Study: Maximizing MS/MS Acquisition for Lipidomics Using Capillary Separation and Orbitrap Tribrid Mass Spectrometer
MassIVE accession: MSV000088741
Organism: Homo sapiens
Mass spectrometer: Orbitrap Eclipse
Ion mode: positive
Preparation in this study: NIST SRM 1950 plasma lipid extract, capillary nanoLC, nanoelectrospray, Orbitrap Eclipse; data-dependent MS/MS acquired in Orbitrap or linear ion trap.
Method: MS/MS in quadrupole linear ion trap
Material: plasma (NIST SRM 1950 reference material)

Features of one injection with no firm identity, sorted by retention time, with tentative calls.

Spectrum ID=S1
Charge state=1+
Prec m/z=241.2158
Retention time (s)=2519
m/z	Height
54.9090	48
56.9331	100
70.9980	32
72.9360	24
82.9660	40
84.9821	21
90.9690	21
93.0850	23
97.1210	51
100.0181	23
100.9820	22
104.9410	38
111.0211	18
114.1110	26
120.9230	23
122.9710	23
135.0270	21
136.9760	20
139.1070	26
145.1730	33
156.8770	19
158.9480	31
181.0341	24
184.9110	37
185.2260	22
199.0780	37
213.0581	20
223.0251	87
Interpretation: No annotation.

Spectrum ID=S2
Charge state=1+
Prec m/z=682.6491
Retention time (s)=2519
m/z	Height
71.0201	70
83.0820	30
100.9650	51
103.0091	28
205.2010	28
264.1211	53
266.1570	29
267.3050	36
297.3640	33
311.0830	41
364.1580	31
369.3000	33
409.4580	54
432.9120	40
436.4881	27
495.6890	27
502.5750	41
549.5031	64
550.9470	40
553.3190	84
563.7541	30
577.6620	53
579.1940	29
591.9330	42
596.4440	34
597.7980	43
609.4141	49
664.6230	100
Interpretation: Tentative composition C46H84NO2+. Some main peaks are unassigned, so the spectrum may be mixed.

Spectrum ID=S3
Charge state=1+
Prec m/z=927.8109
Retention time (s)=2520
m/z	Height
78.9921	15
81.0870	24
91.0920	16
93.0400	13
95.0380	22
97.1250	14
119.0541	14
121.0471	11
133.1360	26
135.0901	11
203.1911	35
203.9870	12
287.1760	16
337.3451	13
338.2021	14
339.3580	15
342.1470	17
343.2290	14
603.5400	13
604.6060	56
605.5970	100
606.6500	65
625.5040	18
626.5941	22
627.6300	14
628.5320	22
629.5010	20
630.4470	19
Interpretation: Tentative composition C58H107N2O6+. This ion alone may not settle the call.

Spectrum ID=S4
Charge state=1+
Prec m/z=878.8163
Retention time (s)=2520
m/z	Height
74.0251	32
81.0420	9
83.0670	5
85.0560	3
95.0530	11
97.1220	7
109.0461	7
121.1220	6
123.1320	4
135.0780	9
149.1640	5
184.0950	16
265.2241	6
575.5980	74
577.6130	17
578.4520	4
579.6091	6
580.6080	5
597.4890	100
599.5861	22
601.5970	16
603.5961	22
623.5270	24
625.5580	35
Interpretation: Tentative composition C55H108NO6+.

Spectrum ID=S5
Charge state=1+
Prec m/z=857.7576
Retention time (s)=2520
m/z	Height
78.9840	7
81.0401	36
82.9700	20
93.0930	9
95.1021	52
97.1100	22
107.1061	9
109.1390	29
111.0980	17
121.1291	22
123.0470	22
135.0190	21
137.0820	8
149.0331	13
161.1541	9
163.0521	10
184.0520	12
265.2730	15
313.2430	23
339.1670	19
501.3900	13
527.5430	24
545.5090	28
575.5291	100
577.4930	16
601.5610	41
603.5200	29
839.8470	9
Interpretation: Tentative composition C55H101O6+. A better scan would help confirm this. Some main peaks are unassigned, so the spectrum may be mixed.

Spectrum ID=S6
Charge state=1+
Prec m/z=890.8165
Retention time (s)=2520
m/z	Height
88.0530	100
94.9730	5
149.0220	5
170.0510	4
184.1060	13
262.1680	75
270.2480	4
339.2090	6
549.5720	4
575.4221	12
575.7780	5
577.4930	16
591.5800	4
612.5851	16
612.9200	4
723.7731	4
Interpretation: Tentative composition C56H108NO6+. Some main peaks are unassigned, so the spectrum may be mixed.

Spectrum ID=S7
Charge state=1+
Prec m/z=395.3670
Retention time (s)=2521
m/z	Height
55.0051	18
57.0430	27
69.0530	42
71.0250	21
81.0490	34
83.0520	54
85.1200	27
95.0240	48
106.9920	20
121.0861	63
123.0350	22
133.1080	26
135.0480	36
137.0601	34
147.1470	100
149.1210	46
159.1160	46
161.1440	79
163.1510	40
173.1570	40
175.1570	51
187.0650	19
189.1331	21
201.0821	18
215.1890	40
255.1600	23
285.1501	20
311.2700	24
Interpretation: Unassigned.

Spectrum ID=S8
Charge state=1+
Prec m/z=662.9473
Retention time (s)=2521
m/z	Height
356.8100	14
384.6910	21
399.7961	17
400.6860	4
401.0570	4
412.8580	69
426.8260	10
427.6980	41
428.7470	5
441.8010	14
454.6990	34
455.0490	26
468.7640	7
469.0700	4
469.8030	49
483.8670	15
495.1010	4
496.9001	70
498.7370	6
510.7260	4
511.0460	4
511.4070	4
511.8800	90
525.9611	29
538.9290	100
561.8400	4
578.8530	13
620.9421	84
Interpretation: Likely inorganic or metal-containing ion.

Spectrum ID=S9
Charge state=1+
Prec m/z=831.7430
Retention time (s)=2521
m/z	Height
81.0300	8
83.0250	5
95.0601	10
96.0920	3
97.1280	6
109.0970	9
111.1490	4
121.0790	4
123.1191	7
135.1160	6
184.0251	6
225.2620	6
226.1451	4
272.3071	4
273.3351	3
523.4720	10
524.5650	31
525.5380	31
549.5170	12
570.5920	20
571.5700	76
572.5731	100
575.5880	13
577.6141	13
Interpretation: Unknown.

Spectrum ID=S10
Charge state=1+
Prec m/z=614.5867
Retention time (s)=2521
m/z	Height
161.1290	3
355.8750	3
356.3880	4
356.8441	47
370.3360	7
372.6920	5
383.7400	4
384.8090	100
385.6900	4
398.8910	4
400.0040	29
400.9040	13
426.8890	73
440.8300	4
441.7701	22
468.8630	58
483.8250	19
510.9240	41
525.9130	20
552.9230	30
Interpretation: Tentative composition C41H76NO2+. A better scan would help confirm this. Some main peaks are unassigned, so the spectrum may be mixed.

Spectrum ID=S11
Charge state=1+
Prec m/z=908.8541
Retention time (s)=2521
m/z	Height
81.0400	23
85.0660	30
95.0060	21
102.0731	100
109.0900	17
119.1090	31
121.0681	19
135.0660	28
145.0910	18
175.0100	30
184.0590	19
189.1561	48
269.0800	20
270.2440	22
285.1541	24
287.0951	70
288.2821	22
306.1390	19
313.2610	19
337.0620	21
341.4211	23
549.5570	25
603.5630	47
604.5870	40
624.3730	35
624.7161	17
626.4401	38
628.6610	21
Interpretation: Tentative composition C57H112NO6+. What was isolated is the M+2 isotope of that ion.

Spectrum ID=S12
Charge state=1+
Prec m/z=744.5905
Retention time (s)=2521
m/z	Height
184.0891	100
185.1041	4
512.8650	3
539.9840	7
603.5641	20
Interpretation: Tentative composition C42H83NO7P+.

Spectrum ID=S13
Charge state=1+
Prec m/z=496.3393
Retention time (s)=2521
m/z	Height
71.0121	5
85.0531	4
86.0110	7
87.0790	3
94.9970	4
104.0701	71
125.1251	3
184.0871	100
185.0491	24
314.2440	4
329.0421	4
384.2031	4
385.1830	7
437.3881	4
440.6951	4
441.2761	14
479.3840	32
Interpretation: Tentative composition C24H51NO7P+.
Assigned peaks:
  184.0871 C13H12O+•
  104.0701 C4H10NO2+
  71.0121 C3H3O2+

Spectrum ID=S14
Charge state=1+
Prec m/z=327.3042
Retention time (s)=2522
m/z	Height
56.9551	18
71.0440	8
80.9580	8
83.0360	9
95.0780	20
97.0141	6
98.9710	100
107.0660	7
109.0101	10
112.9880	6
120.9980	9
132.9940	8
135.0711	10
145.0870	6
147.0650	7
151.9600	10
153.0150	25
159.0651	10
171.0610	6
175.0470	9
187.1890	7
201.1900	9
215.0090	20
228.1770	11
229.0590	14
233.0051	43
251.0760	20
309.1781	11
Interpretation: Unassigned.

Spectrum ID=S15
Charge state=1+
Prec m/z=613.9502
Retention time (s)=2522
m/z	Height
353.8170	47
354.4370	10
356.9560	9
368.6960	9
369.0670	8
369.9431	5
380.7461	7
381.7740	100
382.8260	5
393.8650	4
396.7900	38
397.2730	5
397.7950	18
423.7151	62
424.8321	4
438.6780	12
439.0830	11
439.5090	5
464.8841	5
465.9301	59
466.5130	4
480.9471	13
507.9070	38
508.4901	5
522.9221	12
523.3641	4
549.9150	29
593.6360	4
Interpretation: Likely inorganic or metal-containing ion.

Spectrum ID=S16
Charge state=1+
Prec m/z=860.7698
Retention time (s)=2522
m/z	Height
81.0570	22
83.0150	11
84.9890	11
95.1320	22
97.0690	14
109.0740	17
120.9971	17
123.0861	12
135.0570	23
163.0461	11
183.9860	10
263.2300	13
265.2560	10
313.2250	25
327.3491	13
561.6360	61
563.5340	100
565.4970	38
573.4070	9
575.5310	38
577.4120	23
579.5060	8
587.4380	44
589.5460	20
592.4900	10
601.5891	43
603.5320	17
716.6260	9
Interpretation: Tentative composition C54H102NO6+. Some main peaks are unassigned, so the spectrum may be mixed.

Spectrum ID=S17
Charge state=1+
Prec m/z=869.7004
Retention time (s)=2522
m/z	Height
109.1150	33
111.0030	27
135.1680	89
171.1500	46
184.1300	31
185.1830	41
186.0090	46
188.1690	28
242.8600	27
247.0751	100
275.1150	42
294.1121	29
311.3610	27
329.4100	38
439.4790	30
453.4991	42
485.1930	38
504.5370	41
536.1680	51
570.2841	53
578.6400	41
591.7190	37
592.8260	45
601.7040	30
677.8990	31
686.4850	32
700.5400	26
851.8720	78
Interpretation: Tentative composition C53H98KO6+. This ion alone may not settle the call.

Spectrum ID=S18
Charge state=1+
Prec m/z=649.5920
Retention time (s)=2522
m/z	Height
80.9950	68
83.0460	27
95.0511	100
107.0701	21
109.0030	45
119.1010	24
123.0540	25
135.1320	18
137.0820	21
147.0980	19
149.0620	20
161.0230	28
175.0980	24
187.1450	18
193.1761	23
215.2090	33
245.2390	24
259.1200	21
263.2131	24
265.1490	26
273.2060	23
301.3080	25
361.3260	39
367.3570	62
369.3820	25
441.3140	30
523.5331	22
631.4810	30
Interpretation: The ion is C45H77O2+. A better scan would help confirm this.

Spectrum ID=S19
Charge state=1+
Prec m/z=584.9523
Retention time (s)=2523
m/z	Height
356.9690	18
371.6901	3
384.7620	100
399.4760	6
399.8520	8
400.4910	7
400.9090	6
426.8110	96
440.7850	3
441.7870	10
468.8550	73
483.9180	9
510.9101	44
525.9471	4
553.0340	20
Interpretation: Likely inorganic or metal-containing ion.
